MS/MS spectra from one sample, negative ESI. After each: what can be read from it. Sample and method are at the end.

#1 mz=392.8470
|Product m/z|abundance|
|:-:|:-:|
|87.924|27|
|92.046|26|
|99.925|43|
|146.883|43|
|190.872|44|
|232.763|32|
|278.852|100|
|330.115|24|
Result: Likely inorganic or metal-containing ion. Eluted at 54 s. CE 40.

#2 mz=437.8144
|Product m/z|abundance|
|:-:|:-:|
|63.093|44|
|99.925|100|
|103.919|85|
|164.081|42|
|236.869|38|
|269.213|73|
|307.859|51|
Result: Likely inorganic or metal-containing ion. Eluted at 54 s. CE 40.

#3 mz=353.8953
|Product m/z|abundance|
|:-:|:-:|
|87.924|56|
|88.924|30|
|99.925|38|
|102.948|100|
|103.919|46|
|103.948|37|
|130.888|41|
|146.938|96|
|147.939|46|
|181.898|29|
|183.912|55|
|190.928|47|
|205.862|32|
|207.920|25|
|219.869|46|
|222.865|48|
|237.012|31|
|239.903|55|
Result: Likely inorganic or metal-containing ion. The spectrum may be mixed. Eluted at 54 s. CE 40.

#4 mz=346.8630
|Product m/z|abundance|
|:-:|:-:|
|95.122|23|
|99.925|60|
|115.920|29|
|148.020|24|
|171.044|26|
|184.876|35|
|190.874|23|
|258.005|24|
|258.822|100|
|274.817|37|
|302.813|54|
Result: Likely inorganic or metal-containing ion. Eluted at 54 s. CE 40.

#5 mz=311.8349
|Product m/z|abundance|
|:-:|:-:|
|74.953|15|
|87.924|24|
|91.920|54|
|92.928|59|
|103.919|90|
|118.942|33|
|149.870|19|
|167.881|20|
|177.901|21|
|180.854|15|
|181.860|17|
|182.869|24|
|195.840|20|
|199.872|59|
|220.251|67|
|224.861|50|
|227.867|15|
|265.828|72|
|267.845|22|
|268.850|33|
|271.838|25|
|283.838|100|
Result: Likely inorganic or metal-containing ion. The spectrum may be mixed. Eluted at 54 s. CE 40.

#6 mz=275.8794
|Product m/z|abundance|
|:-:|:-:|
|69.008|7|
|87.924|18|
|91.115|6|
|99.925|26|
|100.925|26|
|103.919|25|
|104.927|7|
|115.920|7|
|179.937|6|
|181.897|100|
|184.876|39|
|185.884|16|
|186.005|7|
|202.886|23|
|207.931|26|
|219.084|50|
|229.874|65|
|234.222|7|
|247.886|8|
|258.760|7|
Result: Likely inorganic or metal-containing ion. The spectrum may be mixed. Eluted at 54 s. CE 40.

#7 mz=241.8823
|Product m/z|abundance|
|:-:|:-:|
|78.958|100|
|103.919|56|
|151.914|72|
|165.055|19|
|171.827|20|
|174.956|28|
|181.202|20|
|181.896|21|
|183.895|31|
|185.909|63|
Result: Likely inorganic or metal-containing ion. The spectrum may be mixed. Eluted at 54 s. CE 40.

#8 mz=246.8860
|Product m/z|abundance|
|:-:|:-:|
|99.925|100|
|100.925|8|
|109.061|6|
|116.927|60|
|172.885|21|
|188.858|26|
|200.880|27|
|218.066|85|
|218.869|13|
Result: Likely inorganic or metal-containing ion. The spectrum may be mixed. Eluted at 54 s. CE 40.

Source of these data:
Source: Edwardsiella tarda
Instrument: Agilent 6470A
Medium: M9 minimal medium
Material: Bacterial cells
Strain: ATCC 15947
Time: 5 h
Treatment: exogenous L-arginine
This injection: sample source: Wild-type
Title: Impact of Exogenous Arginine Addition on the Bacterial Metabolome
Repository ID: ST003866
